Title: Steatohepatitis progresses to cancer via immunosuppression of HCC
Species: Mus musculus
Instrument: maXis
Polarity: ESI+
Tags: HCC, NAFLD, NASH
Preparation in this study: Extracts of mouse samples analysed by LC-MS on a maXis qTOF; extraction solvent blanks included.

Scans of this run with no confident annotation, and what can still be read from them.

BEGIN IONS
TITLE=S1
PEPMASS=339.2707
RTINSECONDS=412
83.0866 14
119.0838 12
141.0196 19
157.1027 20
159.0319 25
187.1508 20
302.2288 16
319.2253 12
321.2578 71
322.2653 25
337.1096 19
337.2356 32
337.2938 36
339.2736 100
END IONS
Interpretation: Tentative composition C24H35O+. This scan alone may not settle the call.

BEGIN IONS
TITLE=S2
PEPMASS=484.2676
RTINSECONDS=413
90.0541 17 C3H8NO2+
106.0485 10
155.0139 16
173.0223 9
299.2607 100 C18H35O3+
300.2635 15
312.2506 7
379.2266 15 C18H36O6P+
466.2600 16 C21H41NO8P+ (loss of H2O)
467.2557 6
481.3315 5
482.3376 12
482.3677 12
484.2719 28 precursor
END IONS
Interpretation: A weak lead: LPS 15:0, C21H42NO9P, [M+H]+. (p = 0.51)

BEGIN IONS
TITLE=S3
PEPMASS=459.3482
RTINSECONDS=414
121.1012 17 C9H13+
173.1357 26
177.1666 30 C13H21+
187.1519 28
233.1534 46 C15H21O2+
247.1729 30 C16H23O2+
285.2469 49 C17H33O3+
357.2816 29 C24H37O2+
415.2780 16
423.3248 37 C29H43O2+ (loss of 2 H2O)
441.3335 88 C29H45O3+ (loss of H2O)
442.3387 23
457.2929 100
459.3466 37 precursor
END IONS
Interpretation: Ion C29H47O4+, likely [M+H]+ of C29H46O4; structure open. (p = 0.79)

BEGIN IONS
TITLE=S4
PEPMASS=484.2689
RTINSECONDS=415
88.0386 22 C3H6NO2+
90.0564 7 C3H8NO2+
106.0493 22 C3H8NO3+
155.0119 11
184.0749 6
299.2585 100 C18H35O3+
300.2627 14
379.2285 17 C18H36O6P+
435.7603 8
466.2577 24 C21H41NO8P+ (loss of H2O)
467.2629 9
481.3287 7
482.3365 11
484.2671 34 precursor
END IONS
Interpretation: A weak lead: LPS 15:0, C21H42NO9P, [M+H]+. (p = 0.52)

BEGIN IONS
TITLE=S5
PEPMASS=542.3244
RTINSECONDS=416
104.1067 25 C5H14NO+
125.0016 14 C2H6O4P+
142.0264 7 C2H9NO4P+
146.9851 5 C4H4O4P+
184.0752 94
203.1810 6 C15H23+
481.2332 8
521.3857 5
524.3135 5 C28H47NO6P+ (loss of H2O)
539.3322 10
539.3727 6
540.3033 28
540.3715 10
542.3247 100 precursor
END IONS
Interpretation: Ion C28H49NO7P+, likely [M+H]+ of C28H48NO7P; structure open. Likely class: Glycerophospholipids. (p = 0.84)

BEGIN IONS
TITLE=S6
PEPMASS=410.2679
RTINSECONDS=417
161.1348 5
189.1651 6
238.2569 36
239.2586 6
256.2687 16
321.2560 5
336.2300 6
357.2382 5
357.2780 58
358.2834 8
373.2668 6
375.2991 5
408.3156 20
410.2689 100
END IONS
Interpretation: The ion is C19H41NO6P+. This scan alone may not settle the call.

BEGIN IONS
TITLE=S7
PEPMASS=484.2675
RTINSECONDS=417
88.0383 8 C3H6NO2+
106.0492 16 C3H8NO3+
145.1021 8 C11H13+
155.0123 8
184.0749 82
299.2607 100 C18H35O3+
300.2649 13
312.2532 11 C18H34NO3+
379.2236 16 C18H36O6P+
380.2263 6
451.3229 13
466.2521 13
482.3292 41
484.2727 28 precursor
END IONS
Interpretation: A weak lead: LPS 15:0, C21H42NO9P, [M+H]+. (p = 0.63)

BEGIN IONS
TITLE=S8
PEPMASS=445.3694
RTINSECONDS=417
121.1046 10
163.1491 13 C12H19+
177.1689 10
193.1645 11
201.1663 35 C15H21+
205.1589 13 C14H21O+
231.1434 11
233.1950 12
301.2635 14
397.3457 10 C28H45O+ (loss of CH4O2)
409.3467 22 C29H45O+ (loss of 2 H2O)
427.3578 100 C29H47O2+ (loss of H2O)
428.3605 27
443.3166 23
END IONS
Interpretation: Tentative composition C29H49O3+. (p = 0.86)

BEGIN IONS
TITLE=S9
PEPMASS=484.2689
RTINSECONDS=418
88.0396 7 C3H6NO2+
106.0500 9 C3H8NO3+
173.0221 5
184.0754 100
185.0792 7
299.2597 64 C18H35O3+
300.2643 8
312.2544 5 C18H34NO3+
379.2247 12 C18H36O6P+
466.2590 12 C21H41NO8P+ (loss of H2O)
482.3271 45
484.2675 18 precursor
END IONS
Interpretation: A weak lead: LPS 15:0, C21H42NO9P, [M+H]+. (p = 0.65)

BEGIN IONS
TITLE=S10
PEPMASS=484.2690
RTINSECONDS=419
88.0380 8 C3H6NO2+
106.0498 11 C3H8NO3+
125.0022 4 C2H6O4P+
155.0114 6 C3H8O5P+
173.0236 5
184.0754 100
185.0791 5
299.2602 78 C18H35O3+
300.2629 13
312.2547 6 C18H34NO3+
379.2249 13 C18H36O6P+
466.2623 10 C21H41NO8P+ (loss of H2O)
482.3256 41
484.2665 19 precursor
END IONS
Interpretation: A weak lead: LPS 15:0, C21H42NO9P, [M+H]+. (p = 0.66)

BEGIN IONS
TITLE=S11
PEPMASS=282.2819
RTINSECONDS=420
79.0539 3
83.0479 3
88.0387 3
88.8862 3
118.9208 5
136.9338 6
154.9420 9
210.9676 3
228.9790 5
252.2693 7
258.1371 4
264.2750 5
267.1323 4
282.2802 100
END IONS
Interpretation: Tentative composition C18H36NO+. This scan alone may not settle the call.

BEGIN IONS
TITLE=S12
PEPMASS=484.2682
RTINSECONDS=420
88.0384 14 C3H6NO2+
106.0499 24 C3H8NO3+
125.0018 5 C2H6O4P+
155.0117 13
173.0235 8
184.0747 100
299.2607 96 C18H35O3+
300.2659 14
312.2560 8 C18H34NO3+
379.2256 15 C18H36O6P+
466.2553 18 C21H41NO8P+ (loss of H2O)
467.2606 5
482.3252 46
484.2680 30 precursor
END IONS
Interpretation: A weak lead: LPS 15:0, C21H42NO9P, [M+H]+. (p = 0.65)

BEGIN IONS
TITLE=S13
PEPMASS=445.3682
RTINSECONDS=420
109.1000 17 C8H13+
145.1049 16
175.1506 21 C13H19+
187.1544 16
215.1806 24 C16H23+
300.2632 21
301.2530 35 C21H33O+
397.3507 18 C28H45O+ (loss of CH4O2)
409.3463 23 C29H45O+ (loss of 2 H2O)
427.3579 100 C29H47O2+ (loss of H2O)
428.3609 43
443.3105 20
443.3482 32
445.3619 31
END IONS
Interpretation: Tentative composition C29H49O3+. (p = 0.75)

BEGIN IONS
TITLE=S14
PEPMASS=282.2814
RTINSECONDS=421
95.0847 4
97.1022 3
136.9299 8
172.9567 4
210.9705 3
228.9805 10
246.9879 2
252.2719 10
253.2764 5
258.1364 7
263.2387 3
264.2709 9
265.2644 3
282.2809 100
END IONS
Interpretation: Tentative composition C18H36NO+.

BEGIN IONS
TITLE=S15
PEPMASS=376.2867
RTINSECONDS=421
81.0705 4 C6H9+
96.0444 48 C5H6NO+
159.0851 3
165.0302 3
201.1637 3 C15H21+
209.1497 3
251.0155 3
275.1981 3
283.1963 3
356.2706 3
357.2813 13
361.8028 3
374.3126 3
376.2863 100 precursor
END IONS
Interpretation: Tentative composition C23H38NO3+. (p = 0.86).
Ranked candidates: Pregnenolone acetate, CC(=O)OC1CCC2(C)C(=CCC3C2CCC2(C)C(C(C)=O)CCC32)C1 as [M+NH4]+ 10%; C=C1CC(CC2CCC(C3CCCCC3)CC2)N(C(=O)OC(C)(C)C)C1=O as [M+H]+ 6%; Testosterone isobutyrate, CC(C)C(=O)OC1CCC2C3CCC4=CC(=O)CCC4(C)C3CCC12C as [M+NH4]+ 4%; CCC(=O)OC1CCC2C3CCC4=CC(=O)CCC4(C)C3CCC12CC as [M+NH4]+ 3%; CC12CCC(=O)C=C1CCC1C2CCC2(C)C(CCCC(=O)O)CCC12 as [M+NH4]+ 3%; none of these 74%

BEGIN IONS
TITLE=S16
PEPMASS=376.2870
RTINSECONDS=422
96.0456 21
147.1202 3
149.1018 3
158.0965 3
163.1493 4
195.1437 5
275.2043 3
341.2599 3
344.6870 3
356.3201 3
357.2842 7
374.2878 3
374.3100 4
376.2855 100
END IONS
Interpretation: Tentative composition C23H38NO3+.

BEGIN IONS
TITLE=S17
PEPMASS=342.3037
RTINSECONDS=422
88.0759 20 C4H10NO+
95.0850 7 C7H11+
280.2385 11
280.2645 41 C18H34NO+ (loss of C2H6O2)
281.2714 19
283.2452 8
295.1485 7
295.2253 11
298.2748 61 C18H36NO2+ (loss of C2H4O)
299.2814 7
309.1598 7
312.6696 7
313.1661 10
342.3026 100 precursor
END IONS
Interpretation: Tentative composition C20H40NO3+. This scan alone may not settle the call. (p = 0.89)

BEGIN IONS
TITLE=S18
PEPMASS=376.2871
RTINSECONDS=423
96.0438 41 C5H6NO+
149.1291 6
159.1243 5
163.1563 6
189.1650 9 C14H21+
190.9902 5
315.2900 7
339.2679 5
357.2824 14
358.2823 12
359.2102 6
359.2917 6
360.2668 5
376.2889 100 precursor
END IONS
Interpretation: Tentative composition C23H38NO3+. (p = 0.83)

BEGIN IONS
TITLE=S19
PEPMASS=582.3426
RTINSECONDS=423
128.0498 5 C9H6N+
146.0619 51 C9H8NO+
147.0650 6
155.0129 6
174.0565 16 C10H8NO2+
175.0573 7
192.0665 100 C10H10NO3+
337.2710 6
355.2655 36 C24H35O2+
356.2679 9
561.3089 5
579.3862 5
580.3096 6
580.3777 7
END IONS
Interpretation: Ion C34H48NO7+, likely [M+H]+ of C34H47NO7; structure open. Likely class: Steroids and steroid derivatives. This scan alone may not settle the call. (p = 0.86).
Ranked candidates for C34H47NO7 [M+H]+: CC(CCC(=O)O)C1CCC2C3C(O)CC4CC(OC(=O)CC5C(=O)Nc6ccccc65)CCC4(C)C3CC(O)C12C (in silico) 13%; none of these 87%

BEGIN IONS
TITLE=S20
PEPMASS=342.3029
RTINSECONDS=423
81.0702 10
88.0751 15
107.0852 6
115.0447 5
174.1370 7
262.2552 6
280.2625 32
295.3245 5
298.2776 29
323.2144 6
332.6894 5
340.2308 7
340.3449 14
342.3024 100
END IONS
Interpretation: Tentative composition C20H40NO3+.

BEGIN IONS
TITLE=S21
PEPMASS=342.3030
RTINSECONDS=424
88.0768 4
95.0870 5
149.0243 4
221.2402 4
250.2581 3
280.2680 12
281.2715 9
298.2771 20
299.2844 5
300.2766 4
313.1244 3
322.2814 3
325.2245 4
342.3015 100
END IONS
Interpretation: Tentative composition C20H40NO3+. This scan alone may not settle the call.

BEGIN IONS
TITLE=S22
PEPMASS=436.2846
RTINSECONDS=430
155.0142 8
173.0232 7
264.2701 24 C18H34N+
268.2684 11
282.2841 10
299.2114 4
299.2613 100 C18H35O3+
422.2715 15 C20H41NO6P+ (loss of CH2)
436.2849 72 precursor
END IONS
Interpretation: The ion is C21H43NO6P+. This scan alone may not settle the call. (p = 0.97)

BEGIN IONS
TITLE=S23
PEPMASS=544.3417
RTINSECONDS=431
125.0005 7 C2H6O4P+
184.0754 100
542.3253 9
544.3428 44 precursor
END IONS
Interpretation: A weak lead: LPC 20:4, C28H50NO7P, [M+H]+. (p = 0.52)

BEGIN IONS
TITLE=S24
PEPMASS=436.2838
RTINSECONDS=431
123.1159 5 C9H15+
155.0129 8
159.1193 4 C12H15+
173.0213 4 C3H10O6P+
264.2712 37 C18H34N+
265.2737 11
268.2640 21 C17H34NO+
282.2824 11 C18H36NO+
299.2599 100 C18H35O3+
379.2270 9 C18H36O6P+ (loss of C3H7N)
418.2677 7
422.2682 19 C20H41NO6P+ (loss of CH2)
434.3505 6
436.2849 72 precursor
END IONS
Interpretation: The ion is C21H43NO6P+. This scan alone may not settle the call. (p = 0.93)

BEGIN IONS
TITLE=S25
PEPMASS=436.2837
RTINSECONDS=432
93.0706 7 C7H9+
121.1025 8 C9H13+
203.1825 9 C15H23+
264.2704 39 C18H34N+
265.2748 13
268.2672 11 C17H34NO+
282.2814 20 C18H36NO+
299.2595 100 C18H35O3+
366.6800 6
383.2908 9
418.2717 9 C21H41NO5P+ (loss of H2O)
422.2644 29 C20H41NO6P+ (loss of CH2)
434.3399 9
436.2834 95 precursor
END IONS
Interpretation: Tentative composition C21H43NO6P+. This scan alone may not settle the call. (p = 0.79)

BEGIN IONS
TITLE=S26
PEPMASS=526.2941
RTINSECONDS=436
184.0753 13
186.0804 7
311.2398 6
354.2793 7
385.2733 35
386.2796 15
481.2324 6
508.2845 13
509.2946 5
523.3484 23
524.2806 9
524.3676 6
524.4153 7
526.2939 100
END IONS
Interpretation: Tentative composition C27H45NO7P+.

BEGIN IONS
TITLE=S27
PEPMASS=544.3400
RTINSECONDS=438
86.0963 3 C5H12N+
104.1075 30 C5H14NO+
125.0007 6 C2H6O4P+
184.0753 76
185.0793 4
483.2495 15
484.2520 5
526.3324 4 C28H49NO6P+ (loss of H2O)
542.3238 32
544.3405 100 precursor
END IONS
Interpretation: Likely the lipid LPC 20:4 (C28H50NO7P, [M+H]+). (p = 0.73)

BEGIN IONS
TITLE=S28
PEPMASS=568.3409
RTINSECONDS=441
86.0961 3 C5H12N+
104.1070 30 C5H14NO+
125.0002 7 C2H6O4P+
184.0747 76
185.0782 7
313.2762 8 C19H37O3+
507.2482 12
508.2509 4
550.3379 3 C30H49NO6P+ (loss of H2O)
566.3226 22
568.3401 100 precursor
END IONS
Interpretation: Likely the lipid LPC 22:6 (C30H50NO7P, [M+H]+). (p = 0.86)

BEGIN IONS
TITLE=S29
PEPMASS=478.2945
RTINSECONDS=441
98.9878 5
104.1075 4 C5H14NO+
109.1018 4 C8H13+
164.0088 13
184.0776 9 C12H10NO+
216.0650 4
306.2808 8 C20H36NO+
313.2765 12 C19H37O3+
337.2748 50 C21H37O3+
338.2809 10
433.2385 10 C21H38O7P+ (loss of C2H7N)
460.2827 24 C23H43NO6P+ (loss of H2O)
476.2773 33
478.2928 100 precursor
END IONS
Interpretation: Tentative composition C23H45NO7P+. Likely class: Glycerophospholipids. (p = 0.75)
